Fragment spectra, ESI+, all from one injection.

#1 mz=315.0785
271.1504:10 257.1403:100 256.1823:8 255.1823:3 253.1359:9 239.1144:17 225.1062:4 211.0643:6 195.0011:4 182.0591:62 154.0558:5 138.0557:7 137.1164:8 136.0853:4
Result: Composition C10H16N2NaO8+; not identified further. A better scan would help confirm this. Some main peaks are unassigned, so the spectrum may be mixed. Observed at 115 s.

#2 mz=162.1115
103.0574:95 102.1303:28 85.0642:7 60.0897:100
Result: Composition C7H16NO3+; not identified further. A better scan would help confirm this. Some main peaks are unassigned, so the spectrum may be mixed. Observed at 115 s.

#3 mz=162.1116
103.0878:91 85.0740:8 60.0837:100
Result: Tentative composition C7H16NO3+. A better scan would help confirm this. Some main peaks are unassigned, so the spectrum may be mixed. Observed at 114 s.

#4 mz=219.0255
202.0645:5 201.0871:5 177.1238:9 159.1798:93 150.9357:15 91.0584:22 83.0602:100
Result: Reads as inorganic or metal-containing ion. A better scan would help confirm this. Confidence 0.78. Observed at 110 s.

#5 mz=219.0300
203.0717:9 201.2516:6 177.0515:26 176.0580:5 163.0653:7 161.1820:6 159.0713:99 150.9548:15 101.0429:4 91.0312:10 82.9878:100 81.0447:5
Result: Reads as inorganic or metal-containing ion. A better scan would help confirm this. Confidence 0.78. Observed at 113 s.

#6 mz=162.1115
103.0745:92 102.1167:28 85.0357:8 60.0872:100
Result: Tentative composition C7H16NO3+. A better scan would help confirm this. Some main peaks are unassigned, so the spectrum may be mixed. Observed at 116 s.

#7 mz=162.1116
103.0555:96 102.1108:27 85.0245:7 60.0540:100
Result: Composition C7H16NO3+; not identified further. A better scan would help confirm this. Some main peaks are unassigned, so the spectrum may be mixed. Observed at 113 s.

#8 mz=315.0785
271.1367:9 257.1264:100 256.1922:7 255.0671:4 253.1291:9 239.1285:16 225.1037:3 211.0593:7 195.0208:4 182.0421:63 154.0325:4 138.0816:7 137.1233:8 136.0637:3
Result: Tentative composition C10H16N2NaO8+. A better scan would help confirm this. Some main peaks are unassigned, so the spectrum may be mixed. Observed at 114 s.

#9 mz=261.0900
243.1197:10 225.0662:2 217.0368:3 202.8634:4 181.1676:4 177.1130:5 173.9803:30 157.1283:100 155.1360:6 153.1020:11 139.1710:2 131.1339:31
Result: Composition C8H18N2NaO4S+; not identified further. A better scan would help confirm this. Some main peaks are unassigned, so the spectrum may be mixed. Observed at 110 s.

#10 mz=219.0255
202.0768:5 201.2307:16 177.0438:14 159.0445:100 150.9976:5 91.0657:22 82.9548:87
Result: Reads as inorganic or metal-containing ion. A better scan would help confirm this. Confidence 0.76. Observed at 111 s.

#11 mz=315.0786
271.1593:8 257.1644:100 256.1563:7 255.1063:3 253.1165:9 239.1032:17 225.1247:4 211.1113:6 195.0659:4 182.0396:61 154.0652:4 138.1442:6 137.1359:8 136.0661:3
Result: Tentative composition C10H16N2NaO8+. A better scan would help confirm this. Some main peaks are unassigned, so the spectrum may be mixed. Observed at 114 s.

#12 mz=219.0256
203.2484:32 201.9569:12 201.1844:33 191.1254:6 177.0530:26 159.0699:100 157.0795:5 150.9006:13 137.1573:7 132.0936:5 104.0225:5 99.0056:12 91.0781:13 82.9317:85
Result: Reads as inorganic or metal-containing ion. A better scan would help confirm this. Confidence 0.78. Observed at 114 s.

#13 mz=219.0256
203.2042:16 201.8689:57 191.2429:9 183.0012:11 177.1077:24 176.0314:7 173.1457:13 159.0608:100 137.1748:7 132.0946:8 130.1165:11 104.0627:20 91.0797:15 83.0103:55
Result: Reads as inorganic or metal-containing ion. A better scan would help confirm this. Confidence 0.78. Observed at 115 s.

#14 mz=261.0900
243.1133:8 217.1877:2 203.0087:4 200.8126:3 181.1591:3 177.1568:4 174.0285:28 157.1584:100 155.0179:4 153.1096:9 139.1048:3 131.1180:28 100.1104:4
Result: Composition C8H18N2NaO4S+; not identified further. A better scan would help confirm this. Some main peaks are unassigned, so the spectrum may be mixed. Observed at 109 s.

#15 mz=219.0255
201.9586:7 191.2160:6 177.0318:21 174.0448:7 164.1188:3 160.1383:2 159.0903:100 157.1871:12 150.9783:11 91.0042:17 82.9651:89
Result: Reads as inorganic or metal-containing ion. A better scan would help confirm this. Confidence 0.75. Observed at 112 s.

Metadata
Instrument: LTQ Orbitrap Velos (Thermo Scientific)
Run type: pooled QC
Title: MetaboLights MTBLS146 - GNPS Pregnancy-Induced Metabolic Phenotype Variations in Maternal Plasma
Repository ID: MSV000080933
